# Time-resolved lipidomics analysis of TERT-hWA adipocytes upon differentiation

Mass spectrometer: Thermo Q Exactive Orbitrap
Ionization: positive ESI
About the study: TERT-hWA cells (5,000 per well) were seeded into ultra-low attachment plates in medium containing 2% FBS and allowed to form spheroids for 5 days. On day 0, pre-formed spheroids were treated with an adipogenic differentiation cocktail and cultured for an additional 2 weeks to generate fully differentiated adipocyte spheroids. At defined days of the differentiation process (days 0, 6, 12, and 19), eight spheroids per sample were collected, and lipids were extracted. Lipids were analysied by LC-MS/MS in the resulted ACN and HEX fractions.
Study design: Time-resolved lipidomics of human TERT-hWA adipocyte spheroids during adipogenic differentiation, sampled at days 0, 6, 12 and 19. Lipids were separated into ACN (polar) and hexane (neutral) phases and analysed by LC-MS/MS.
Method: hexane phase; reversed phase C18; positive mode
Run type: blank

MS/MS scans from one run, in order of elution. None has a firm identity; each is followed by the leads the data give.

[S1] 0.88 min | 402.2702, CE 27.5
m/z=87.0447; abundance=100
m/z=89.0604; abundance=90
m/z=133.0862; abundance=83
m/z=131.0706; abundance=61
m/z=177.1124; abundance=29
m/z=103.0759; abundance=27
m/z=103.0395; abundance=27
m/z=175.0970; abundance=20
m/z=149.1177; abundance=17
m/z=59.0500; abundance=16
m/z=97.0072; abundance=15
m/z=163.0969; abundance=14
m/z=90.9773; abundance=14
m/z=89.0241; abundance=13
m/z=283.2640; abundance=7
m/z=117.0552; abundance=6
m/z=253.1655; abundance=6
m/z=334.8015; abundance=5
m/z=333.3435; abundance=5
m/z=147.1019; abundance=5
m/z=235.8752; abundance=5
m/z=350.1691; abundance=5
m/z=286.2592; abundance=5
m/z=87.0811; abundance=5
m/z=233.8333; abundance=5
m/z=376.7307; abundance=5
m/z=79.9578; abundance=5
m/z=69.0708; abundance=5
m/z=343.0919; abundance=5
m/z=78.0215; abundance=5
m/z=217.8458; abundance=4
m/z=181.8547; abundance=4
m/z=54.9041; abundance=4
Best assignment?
Ion C17H40NO9+, likely [M+NH4]+ of C17H36O9; structure open. Likely class: Organooxygen compounds. Confidence 0.84.
Peaks: m/z 59.0500 C3H7O+; m/z 69.0708 C5H9+; m/z 87.0447 C4H7O2+; m/z 87.0811 C5H11O+; m/z 89.0241 C3H5O3+; m/z 89.0604 C4H9O2+; m/z 103.0395 C4H7O3+; m/z 103.0759 C5H11O2+; m/z 117.0552 C5H9O3+; m/z 131.0706 C6H11O3+; m/z 133.0862 C6H13O3+; m/z 147.1019 C7H15O3+; m/z 149.1177 C7H17O3+; m/z 163.0969 C7H15O4+; m/z 175.0970 C8H15O4+; m/z 177.1124 C8H17O4+; m/z 253.1655 C11H25O6+ (C6H15NO3 lost)
Chance of each structure for C17H36O9 [M+NH4]+: 28% COCCOCCOCCOCCOCCOCCOCCOCCO; 72% not listed

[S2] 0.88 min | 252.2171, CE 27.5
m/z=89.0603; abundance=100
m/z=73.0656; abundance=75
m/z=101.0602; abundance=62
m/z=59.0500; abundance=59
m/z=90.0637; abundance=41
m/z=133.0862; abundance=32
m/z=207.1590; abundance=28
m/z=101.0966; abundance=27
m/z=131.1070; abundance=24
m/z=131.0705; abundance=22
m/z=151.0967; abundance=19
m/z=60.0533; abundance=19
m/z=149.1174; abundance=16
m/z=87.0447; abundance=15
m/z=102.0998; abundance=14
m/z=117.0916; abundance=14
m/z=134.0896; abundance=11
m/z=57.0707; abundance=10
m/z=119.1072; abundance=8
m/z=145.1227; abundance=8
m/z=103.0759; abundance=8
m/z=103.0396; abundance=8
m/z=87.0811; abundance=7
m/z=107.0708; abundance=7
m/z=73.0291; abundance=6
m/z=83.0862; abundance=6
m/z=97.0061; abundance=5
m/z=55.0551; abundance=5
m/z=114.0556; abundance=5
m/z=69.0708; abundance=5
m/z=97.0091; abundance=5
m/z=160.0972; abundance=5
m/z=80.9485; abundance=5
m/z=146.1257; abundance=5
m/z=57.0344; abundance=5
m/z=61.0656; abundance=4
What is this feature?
Ion C12H30NO4+, likely [M+NH4]+ of C12H26O4; structure open. Likely class: Organooxygen compounds. Confidence 0.78.
Peaks: m/z 55.0551 C4H7+ (C8H23NO4 lost); m/z 57.0344 C3H5O+ (C9H25NO3 lost); m/z 57.0707 C4H9+ (C8H21NO4 lost); m/z 59.0500 C3H7O+ (C9H23NO3 lost); m/z 61.0656 C3H9O+ (C9H21NO3 lost); m/z 69.0708 C5H9+ (C7H21NO4 lost); m/z 73.0291 C3H5O2+ (C9H25NO2 lost); m/z 73.0656 C4H9O+ (C8H21NO3 lost); m/z 83.0862 C6H11+ (C6H19NO4 lost); m/z 87.0447 C4H7O2+ (C8H23NO2 lost); m/z 87.0811 C5H11O+ (C7H19NO3 lost); m/z 89.0603 C4H9O2+ (C8H21NO2 lost); m/z 101.0602 C5H9O2+ (C7H21NO2 lost); m/z 101.0966 C6H13O+ (C6H17NO3 lost); m/z 103.0396 C4H7O3+ (C8H23NO lost); m/z 103.0759 C5H11O2+ (C7H19NO2 lost); m/z 107.0708 C4H11O3+ (C8H19NO lost); m/z 117.0916 C6H13O2+ (C6H17NO2 lost); m/z 119.1072 C6H15O2+ (C6H15NO2 lost); m/z 131.0705 C6H11O3+ (C6H19NO lost); m/z 131.1070 C7H15O2+ (C5H15NO2 lost); m/z 133.0862 C6H13O3+ (C6H17NO lost); m/z 149.1174 C7H17O3+ (C5H13NO lost); m/z 151.0967 C6H15O4+ (C6H15N lost); m/z 207.1590 C10H23O4+ (C2H7N lost)

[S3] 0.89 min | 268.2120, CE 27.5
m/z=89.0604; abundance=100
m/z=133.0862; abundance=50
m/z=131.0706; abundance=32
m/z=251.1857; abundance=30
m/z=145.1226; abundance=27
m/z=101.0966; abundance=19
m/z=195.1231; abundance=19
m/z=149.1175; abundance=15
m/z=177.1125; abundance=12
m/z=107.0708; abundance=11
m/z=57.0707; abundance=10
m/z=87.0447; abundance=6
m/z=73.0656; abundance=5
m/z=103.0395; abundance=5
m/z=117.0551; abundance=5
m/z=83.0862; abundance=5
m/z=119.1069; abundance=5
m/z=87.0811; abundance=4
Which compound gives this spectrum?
Likely Tetraethyleneglycol monobutyl ether, CCCCOCCOCCOCCOCCO (C12H26O5, [M+NH4]+). Likely class: Organooxygen compounds. Confidence 0.88.
Peaks: m/z 57.0707 C4H9+ (*CCCC); m/z 73.0656 C4H9O+ (*OCCCC); m/z 83.0862 C6H11+ (C6H19NO5 lost); m/z 87.0447 C4H7O2+ (C8H23NO3 lost); m/z 87.0811 C5H11O+ (*COCCCC); m/z 89.0604 C4H9O2+ (*CCOCCO); m/z 101.0966 C6H13O+ (*CCOCCCC); m/z 103.0395 C4H7O3+ (C8H23NO2 lost); m/z 107.0708 C4H11O3+ (*OCCOCCO); m/z 117.0551 C5H9O3+ (C7H21NO2 lost); m/z 119.1069 C6H15O2+ (*OCCOCCCC); m/z 131.0706 C6H11O3+ (C6H19NO2 lost); m/z 133.0862 C6H13O3+ (*CCOCCOCCO); m/z 145.1226 C8H17O2+ (*CCOCCOCCCC); m/z 149.1175 C7H17O3+ (C5H13NO2 lost); m/z 195.1231 C8H19O5+ (*OCCOCCOCCOCCO); m/z 251.1857 C12H27O5+ (NH3 lost)
Chance of each structure for C12H26O5 [M+NH4]+: 88% Tetraethyleneglycol monobutyl ether, CCCCOCCOCCOCCOCCO; 12% not listed

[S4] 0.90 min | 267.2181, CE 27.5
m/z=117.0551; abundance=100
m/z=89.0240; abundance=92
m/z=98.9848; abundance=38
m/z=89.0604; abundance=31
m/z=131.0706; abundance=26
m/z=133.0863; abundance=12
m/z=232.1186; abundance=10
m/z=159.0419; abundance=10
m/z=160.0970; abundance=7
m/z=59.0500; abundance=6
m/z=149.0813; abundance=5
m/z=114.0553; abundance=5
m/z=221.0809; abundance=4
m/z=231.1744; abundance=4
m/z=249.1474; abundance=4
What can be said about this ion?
No formula scored well. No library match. The spectrum may be mixed.

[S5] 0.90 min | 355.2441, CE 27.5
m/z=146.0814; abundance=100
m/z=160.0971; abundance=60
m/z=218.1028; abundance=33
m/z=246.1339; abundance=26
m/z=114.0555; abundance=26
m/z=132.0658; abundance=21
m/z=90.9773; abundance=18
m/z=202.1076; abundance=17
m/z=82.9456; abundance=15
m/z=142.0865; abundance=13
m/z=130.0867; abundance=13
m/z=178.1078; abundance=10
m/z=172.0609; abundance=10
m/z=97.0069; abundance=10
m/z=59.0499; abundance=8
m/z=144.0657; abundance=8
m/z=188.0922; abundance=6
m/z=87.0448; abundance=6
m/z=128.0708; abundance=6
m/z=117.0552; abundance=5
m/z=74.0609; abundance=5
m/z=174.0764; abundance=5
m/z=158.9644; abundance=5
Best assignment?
Tentative composition C15H35N2O7+. Another ion of the same compound would help confirm this. Confidence 0.72.
Peaks: m/z 59.0499 C3H7O+; m/z 74.0609 C3H8NO+; m/z 87.0448 C4H7O2+; m/z 114.0555 C5H8NO2+; m/z 117.0552 C5H9O3+; m/z 128.0708 C6H10NO2+; m/z 130.0867 C6H12NO2+; m/z 132.0658 C5H10NO3+; m/z 142.0865 C7H12NO2+; m/z 144.0657 C6H10NO3+; m/z 146.0814 C6H12NO3+; m/z 160.0971 C7H14NO3+ (C8H21NO4 lost); m/z 172.0609 C7H10NO4+ (C8H25NO3 lost); m/z 174.0764 C7H12NO4+ (C8H23NO3 lost); m/z 178.1078 C7H16NO4+ (C8H19NO3 lost); m/z 188.0922 C8H14NO4+ (C7H21NO3 lost)

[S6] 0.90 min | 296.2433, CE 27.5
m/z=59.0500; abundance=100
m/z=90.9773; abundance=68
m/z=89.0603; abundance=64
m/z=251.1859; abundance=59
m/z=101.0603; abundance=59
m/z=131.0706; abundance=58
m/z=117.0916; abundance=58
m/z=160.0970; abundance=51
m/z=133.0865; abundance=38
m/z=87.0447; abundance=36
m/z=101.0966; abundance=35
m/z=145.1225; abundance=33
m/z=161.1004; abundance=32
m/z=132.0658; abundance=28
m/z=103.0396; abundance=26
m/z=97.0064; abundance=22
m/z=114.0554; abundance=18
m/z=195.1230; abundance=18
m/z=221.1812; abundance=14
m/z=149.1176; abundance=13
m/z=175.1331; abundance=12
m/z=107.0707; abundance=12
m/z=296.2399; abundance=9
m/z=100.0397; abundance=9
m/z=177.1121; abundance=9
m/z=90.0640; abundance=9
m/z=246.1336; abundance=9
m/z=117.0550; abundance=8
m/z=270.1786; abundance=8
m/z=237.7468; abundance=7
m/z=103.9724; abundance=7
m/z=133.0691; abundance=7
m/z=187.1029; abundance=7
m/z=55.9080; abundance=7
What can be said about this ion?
Tentative composition C14H34NO5+. This spectrum alone may not be enough to confirm it. Confidence 0.70. The spectrum may be mixed.
Peaks: m/z 59.0500 C3H7O+; m/z 87.0447 C4H7O2+; m/z 89.0603 C4H9O2+; m/z 101.0603 C5H9O2+ (C9H25NO3 lost); m/z 101.0966 C6H13O+ (C8H21NO4 lost); m/z 103.0396 C4H7O3+ (C10H27NO2 lost); m/z 107.0707 C4H11O3+ (C10H23NO2 lost); m/z 117.0550 C5H9O3+ (C9H25NO2 lost); m/z 117.0916 C6H13O2+ (C8H21NO3 lost); m/z 131.0706 C6H11O3+ (C8H23NO2 lost); m/z 133.0865 C6H13O3+ (C8H21NO2 lost); m/z 145.1225 C8H17O2+ (C6H17NO3 lost); m/z 149.1176 C7H17O3+ (C7H17NO2 lost); m/z 160.0970 C7H14NO3+ (C7H20O2 lost); m/z 195.1230 C8H19O5+ (C6H15N lost); m/z 251.1859 C12H27O5+ (C2H7N lost)

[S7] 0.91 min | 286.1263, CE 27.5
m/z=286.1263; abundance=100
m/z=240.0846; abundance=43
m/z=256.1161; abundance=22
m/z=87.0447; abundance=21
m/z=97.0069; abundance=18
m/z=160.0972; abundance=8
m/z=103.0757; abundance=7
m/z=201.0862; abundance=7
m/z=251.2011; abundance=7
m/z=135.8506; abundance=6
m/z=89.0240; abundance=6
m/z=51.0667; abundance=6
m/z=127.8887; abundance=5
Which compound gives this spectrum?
Tentative composition C11H21NNaO6+. Another ion of the same compound would help confirm this. Confidence 0.85.
Peaks: m/z 87.0447 C4H7O2+ (C7H14NNaO4 lost); m/z 89.0240 C3H5O3+ (C8H16NNaO3 lost); m/z 103.0757 C5H11O2+ (C6H10NNaO4 lost); m/z 160.0972 C7H14NO3+ (C4H7NaO3 lost); m/z 240.0846 C9H15NNaO5+ (C2H6O lost); m/z 256.1161 C10H19NNaO5+ (CH2O lost); m/z 286.1263 C11H21NNaO6+ (precursor)

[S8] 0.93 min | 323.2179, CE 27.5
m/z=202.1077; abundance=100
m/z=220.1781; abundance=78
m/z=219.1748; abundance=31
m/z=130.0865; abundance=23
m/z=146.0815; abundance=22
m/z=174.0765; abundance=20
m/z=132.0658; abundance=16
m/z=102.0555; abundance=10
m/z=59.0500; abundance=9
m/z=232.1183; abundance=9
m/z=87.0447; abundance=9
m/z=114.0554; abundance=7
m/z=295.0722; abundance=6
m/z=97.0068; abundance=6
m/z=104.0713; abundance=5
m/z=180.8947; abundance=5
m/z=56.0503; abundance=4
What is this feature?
Tentative composition C14H31N2O6+. Another ion of the same compound would help confirm this. Confidence 0.63.
Peaks: m/z 56.0503 C3H6N+; m/z 59.0500 C3H7O+; m/z 87.0447 C4H7O2+; m/z 102.0555 C4H8NO2+; m/z 104.0713 C4H10NO2+; m/z 114.0554 C5H8NO2+; m/z 130.0865 C6H12NO2+ (C8H19NO4 lost); m/z 132.0658 C5H10NO3+ (C9H21NO3 lost); m/z 146.0815 C6H12NO3+ (C8H19NO3 lost); m/z 174.0765 C7H12NO4+ (C7H19NO2 lost)
